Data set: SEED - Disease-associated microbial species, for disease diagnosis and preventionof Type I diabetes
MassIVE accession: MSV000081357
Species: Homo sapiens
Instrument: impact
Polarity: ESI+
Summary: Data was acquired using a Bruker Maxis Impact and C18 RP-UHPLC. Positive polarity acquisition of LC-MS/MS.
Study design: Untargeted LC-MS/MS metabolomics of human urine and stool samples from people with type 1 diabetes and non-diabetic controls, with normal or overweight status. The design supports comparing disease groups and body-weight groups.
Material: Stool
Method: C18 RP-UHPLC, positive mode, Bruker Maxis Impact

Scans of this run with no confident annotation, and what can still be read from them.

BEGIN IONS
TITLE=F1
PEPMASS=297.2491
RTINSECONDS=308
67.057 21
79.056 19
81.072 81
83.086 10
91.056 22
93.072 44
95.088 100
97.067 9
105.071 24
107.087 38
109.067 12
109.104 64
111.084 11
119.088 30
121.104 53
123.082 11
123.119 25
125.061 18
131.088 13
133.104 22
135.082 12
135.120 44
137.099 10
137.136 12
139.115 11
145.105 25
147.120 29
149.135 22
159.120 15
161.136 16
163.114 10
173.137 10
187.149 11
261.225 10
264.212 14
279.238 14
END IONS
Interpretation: Precursor loses H2O to 279.238. Low-mass fragments fit 93.072 C7H9+, 83.086 C6H11+, 81.072 C6H9+.

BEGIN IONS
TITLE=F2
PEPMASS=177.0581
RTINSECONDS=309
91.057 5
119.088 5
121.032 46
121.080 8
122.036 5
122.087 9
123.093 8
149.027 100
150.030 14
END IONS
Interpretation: Formula candidates: C7H13O3S+, score 0.39. Precursor loses C2H4 to 149.027.

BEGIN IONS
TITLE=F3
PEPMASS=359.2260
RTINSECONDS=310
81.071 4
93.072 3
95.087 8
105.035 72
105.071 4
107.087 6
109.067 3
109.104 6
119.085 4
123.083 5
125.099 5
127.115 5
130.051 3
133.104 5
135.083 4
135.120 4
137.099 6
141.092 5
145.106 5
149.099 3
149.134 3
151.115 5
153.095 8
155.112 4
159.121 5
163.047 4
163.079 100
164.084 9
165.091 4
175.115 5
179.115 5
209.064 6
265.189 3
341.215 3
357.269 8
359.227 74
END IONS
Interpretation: Low-mass fragments fit 107.087 C8H11+, 95.087 C7H11+.

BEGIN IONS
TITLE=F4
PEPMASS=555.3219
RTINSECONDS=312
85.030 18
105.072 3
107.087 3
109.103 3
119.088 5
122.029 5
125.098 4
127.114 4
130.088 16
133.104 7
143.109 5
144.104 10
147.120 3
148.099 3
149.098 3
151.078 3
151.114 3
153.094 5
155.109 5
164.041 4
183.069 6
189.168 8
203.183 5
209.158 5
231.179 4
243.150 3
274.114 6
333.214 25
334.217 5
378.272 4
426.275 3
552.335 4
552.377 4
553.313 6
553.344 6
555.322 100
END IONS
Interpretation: Precursor loses C5H7NO3 to 426.275. Low-mass fragments fit 125.098 C8H13O+, 107.087 C8H11+, 85.030 C4H5O2+.

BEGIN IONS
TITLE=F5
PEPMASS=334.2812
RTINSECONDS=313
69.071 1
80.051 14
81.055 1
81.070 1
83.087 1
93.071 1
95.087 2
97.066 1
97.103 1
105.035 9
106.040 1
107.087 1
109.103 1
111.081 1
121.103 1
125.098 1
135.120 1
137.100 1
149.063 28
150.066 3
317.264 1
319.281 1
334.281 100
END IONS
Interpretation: Low-mass fragments fit 95.087 C7H11+, 80.051 C5H6N+.

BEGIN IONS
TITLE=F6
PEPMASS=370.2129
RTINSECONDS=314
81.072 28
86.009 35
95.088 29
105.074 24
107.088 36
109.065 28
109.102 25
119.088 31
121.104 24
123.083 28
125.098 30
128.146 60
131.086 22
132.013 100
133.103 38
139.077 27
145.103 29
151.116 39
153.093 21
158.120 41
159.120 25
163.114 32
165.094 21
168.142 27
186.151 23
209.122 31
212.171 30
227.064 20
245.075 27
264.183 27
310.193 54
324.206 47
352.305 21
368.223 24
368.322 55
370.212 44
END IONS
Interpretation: Precursor loses CH2O2 to 324.206, C2H4O2 to 310.193. Low-mass fragments fit 109.102 C8H13+.

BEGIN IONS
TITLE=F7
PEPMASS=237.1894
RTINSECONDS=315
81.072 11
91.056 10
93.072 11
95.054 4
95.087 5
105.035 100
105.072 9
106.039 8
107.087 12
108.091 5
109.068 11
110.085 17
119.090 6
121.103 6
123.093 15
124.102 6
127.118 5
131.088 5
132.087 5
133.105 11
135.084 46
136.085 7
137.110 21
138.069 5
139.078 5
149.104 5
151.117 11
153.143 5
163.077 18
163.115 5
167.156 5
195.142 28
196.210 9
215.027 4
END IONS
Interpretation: Precursor loses C3H6 to 195.142. Low-mass fragments fit 107.087 C8H11+, 93.072 C7H9+, 81.072 C6H9+.

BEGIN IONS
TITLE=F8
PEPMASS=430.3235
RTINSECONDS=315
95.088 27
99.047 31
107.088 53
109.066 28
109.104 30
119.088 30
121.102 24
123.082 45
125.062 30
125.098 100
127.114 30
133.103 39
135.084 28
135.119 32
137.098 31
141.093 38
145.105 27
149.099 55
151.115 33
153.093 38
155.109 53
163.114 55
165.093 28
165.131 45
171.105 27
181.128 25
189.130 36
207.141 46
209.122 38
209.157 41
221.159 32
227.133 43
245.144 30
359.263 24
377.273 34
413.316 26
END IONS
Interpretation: Low-mass fragments fit 137.098 C9H13O+, 123.082 C8H11O+, 107.088 C8H11+.

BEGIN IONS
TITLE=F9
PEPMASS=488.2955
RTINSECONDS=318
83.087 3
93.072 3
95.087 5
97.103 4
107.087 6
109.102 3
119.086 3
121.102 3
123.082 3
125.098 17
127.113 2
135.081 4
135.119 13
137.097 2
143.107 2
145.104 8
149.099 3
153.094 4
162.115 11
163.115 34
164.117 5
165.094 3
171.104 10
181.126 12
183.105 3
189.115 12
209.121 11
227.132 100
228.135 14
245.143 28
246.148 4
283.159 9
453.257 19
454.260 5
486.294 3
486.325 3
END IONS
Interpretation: Precursor loses H2O + NH3 to 453.257. Low-mass fragments fit 125.098 C8H13O+, 107.087 C8H11+.

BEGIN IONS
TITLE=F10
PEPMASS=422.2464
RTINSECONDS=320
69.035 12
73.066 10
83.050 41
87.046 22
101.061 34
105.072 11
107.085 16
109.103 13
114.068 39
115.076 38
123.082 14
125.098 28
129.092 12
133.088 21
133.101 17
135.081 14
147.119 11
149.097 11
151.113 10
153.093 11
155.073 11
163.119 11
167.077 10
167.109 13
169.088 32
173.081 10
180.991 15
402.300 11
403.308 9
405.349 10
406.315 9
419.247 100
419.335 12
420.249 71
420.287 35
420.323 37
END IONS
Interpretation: Low-mass fragments fit 109.103 C8H13+, 87.046 C4H7O2+, 69.035 C4H5O+.

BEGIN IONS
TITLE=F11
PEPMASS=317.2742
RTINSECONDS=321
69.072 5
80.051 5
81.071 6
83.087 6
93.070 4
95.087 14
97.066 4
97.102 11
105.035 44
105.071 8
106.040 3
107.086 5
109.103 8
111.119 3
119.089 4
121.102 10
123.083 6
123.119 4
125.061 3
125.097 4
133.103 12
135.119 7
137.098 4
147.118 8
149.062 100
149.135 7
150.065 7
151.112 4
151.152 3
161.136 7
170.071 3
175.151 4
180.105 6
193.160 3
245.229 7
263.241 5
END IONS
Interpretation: Low-mass fragments fit 109.103 C8H13+, 97.102 C7H13+, 95.087 C7H11+.

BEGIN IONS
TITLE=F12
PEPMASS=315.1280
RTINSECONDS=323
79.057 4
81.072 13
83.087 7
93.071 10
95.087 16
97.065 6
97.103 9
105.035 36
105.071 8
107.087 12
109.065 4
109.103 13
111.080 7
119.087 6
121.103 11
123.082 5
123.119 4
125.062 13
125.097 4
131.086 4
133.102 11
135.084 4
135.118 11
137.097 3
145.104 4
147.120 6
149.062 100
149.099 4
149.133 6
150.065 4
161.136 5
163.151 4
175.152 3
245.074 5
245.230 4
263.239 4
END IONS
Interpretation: Formula candidates: C15H23O5S+, score 0.19. Low-mass fragments fit 109.103 C8H13+, 95.087 C7H11+, 81.072 C6H9+.

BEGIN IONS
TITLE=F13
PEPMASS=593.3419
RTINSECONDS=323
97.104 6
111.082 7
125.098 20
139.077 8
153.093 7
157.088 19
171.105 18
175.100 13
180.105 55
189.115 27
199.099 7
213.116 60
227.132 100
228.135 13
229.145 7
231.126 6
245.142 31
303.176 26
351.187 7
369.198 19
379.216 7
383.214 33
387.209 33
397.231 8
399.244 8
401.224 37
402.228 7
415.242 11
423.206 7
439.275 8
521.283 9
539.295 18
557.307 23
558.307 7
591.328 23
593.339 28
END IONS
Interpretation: Low-mass fragments fit 125.098 C8H13O+.

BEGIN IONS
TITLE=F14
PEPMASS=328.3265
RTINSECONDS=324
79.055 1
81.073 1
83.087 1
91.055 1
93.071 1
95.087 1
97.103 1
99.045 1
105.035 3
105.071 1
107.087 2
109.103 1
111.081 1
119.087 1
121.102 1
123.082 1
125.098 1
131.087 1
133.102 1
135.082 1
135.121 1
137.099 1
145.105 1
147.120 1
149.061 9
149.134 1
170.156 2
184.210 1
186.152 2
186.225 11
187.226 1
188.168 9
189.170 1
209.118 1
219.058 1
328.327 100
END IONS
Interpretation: Low-mass fragments fit 121.102 C9H13+, 107.087 C8H11+, 93.071 C7H9+.

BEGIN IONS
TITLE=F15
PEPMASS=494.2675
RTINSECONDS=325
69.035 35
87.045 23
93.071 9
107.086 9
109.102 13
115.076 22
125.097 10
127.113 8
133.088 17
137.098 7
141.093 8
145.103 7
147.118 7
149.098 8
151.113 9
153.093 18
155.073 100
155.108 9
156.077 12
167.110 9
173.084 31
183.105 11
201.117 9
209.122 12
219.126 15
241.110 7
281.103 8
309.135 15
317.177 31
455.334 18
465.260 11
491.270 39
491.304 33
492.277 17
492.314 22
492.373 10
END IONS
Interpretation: Low-mass fragments fit 109.102 C8H13+, 107.086 C8H11+, 87.045 C4H7O2+.

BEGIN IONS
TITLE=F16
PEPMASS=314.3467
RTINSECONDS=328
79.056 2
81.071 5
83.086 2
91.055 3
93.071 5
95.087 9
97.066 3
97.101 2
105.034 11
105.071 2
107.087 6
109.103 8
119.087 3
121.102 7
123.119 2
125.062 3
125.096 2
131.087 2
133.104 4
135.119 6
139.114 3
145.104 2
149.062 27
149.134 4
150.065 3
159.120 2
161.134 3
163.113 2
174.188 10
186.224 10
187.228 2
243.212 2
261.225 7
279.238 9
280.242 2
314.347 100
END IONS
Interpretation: Low-mass fragments fit 109.103 C8H13+, 107.087 C8H11+, 95.087 C7H11+.
